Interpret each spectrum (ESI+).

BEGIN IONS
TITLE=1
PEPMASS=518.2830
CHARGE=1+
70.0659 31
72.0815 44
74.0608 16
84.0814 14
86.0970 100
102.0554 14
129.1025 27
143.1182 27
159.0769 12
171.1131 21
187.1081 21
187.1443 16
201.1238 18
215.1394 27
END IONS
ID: Ion C22H40N5O9+, likely [M+H]+ of C22H39N5O9; structure open. A better scan would help confirm this. Estimated probability 0.91. Observed at 8.7 min.
Fragment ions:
70.0659: C4H8N+
72.0815: C4H10N+
74.0608: C3H8NO+
84.0814: C5H10N+
86.0970: C5H12N+
102.0554: C4H8NO2+
129.1025: C6H13N2O+
143.1182: C7H15N2O+
159.0769: C6H11N2O3+
171.1131: C8H15N2O2+
187.1081: C8H15N2O3+
187.1443: C9H19N2O2+
201.1238: C9H17N2O3+
215.1394: C10H19N2O3+

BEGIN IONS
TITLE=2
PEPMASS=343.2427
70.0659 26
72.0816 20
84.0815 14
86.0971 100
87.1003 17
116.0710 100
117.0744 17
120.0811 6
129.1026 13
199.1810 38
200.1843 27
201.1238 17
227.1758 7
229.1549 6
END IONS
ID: Ion C17H32N3O4+, likely [M+H]+ of C17H31N3O4; structure open. What was isolated is the M+1 isotope of that ion. Estimated probability 0.73. Observed at 8.8 min.

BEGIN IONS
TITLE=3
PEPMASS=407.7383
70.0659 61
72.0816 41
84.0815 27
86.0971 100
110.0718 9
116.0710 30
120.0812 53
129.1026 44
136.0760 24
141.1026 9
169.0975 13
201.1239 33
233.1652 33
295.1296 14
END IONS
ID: Small ions: 120.0812 C8H10N+, 116.0710 C5H10NO2+, 110.0718 C5H8N3+, 86.0971 C5H12N+, 84.0815 C5H10N+, 72.0816 C4H10N+, 70.0659 C4H8N+. Commonly read as 120.0812 (phenylalanine immonium), 86.0971 (leucine or isoleucine immonium), 84.0815 (lysine or pipecolate immonium), though other structures fit. Formula: undetermined. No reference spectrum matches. Observed at 8.7 min.

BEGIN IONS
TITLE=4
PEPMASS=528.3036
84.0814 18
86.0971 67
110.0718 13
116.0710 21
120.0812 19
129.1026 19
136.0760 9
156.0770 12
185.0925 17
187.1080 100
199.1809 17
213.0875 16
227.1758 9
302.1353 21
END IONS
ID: Ion C24H42N5O8+, likely [M+H]+ of C24H41N5O8; structure open. Estimated probability 0.85. Observed at 8.8 min.
Fragment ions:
84.0814: C5H10N+
86.0971: C5H12N+
110.0718: C5H8N3+
116.0710: C5H10NO2+
120.0812: C8H10N+
129.1026: C6H13N2O+
136.0760: C8H10NO+
156.0770: C6H10N3O2+
185.0925: C8H13N2O3+
187.1080: C8H15N2O3+
199.1809: C11H23N2O+
213.0875: C9H13N2O4+
227.1758: C12H23N2O2+
302.1353: C12H20N3O6+

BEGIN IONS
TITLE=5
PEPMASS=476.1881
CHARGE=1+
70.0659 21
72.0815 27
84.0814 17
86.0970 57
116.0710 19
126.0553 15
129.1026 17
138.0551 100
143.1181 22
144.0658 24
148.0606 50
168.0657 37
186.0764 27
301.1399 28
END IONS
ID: [M+H]+ of C19H29N3O11; probably (anNAM)-Ae, CC(=O)NC1C2OCC(O2)C(O)C1OC(C)C(=O)NC(C)C(=O)NC(CCC(=O)O)C(=O)O or a near isomer. Estimated probability 0.89. Observed at 8.8 min.
Fragment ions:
70.0659: C4H8N+
72.0815: C4H10N+
84.0814: C5H10N+
86.0970: C5H12N+
116.0710: C5H10NO2+
126.0553: C6H8NO2+
129.1026: C6H13N2O+
138.0551: C7H8NO2+
143.1181: C7H15N2O+
144.0658: C6H10NO3+
148.0606: C5H10NO4+
168.0657: C8H10NO3+
186.0764: C8H12NO4+
301.1399: C13H21N2O6+
Chance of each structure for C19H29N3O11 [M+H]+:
25% (anNAM)-Ae, CC(=O)NC1C2OCC(O2)C(O)C1OC(C)C(=O)NC(C)C(=O)NC(CCC(=O)O)C(=O)O
75% none of these

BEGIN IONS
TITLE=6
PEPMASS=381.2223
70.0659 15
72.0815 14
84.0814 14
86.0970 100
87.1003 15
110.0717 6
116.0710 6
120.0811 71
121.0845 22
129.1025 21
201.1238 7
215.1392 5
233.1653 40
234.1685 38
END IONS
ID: [M+H]+ of C19H29N3O5; a weak lead is Leu-Phe-Thr, CC(C)CC(N)C(=O)NC(Cc1ccccc1)C(=O)NC(C(=O)O)C(C)O or something close to it. What was isolated is the M+1 isotope of that ion. Estimated probability 0.51. Observed at 8.7 min.

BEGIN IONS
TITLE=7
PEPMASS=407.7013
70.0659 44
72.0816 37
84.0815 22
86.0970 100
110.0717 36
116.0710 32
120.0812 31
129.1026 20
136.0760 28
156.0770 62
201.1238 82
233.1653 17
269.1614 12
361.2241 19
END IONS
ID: Small ions: 156.0770 C6H10N3O2+, 120.0812 C8H10N+, 116.0710 C5H10NO2+, 110.0717 C5H8N3+, 86.0970 C5H12N+, 84.0815 C5H10N+, 72.0816 C4H10N+, 70.0659 C4H8N+. Commonly read as 120.0812 (phenylalanine immonium), 110.0717 (histidine immonium), 86.0970 (leucine or isoleucine immonium), though other structures fit. Formula: undetermined. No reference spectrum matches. Observed at 8.8 min.

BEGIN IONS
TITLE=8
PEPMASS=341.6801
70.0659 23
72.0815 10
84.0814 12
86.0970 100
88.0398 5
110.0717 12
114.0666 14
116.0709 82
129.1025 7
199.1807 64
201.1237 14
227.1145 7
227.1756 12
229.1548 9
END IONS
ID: Small ions: 116.0709 C5H10NO2+, 114.0666 C4H8N3O+, 110.0717 C5H8N3+, 86.0970 C5H12N+, 84.0814 C5H10N+, 72.0815 C4H10N+, 70.0659 C4H8N+. Commonly read as 86.0970 (leucine or isoleucine immonium), 70.0659 (proline immonium), though other structures fit. Formula: undetermined. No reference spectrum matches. Observed at 8.7 min.

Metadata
Organism: Mus musculus
MS platform: Q-Exactive
Study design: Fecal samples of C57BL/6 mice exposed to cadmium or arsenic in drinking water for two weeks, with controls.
Strain: C57BL/6
Time: 2 weeks exposure
Medium: drinking water
Method: nanoLC Q-Exactive positive DDA
Material: feces
Project: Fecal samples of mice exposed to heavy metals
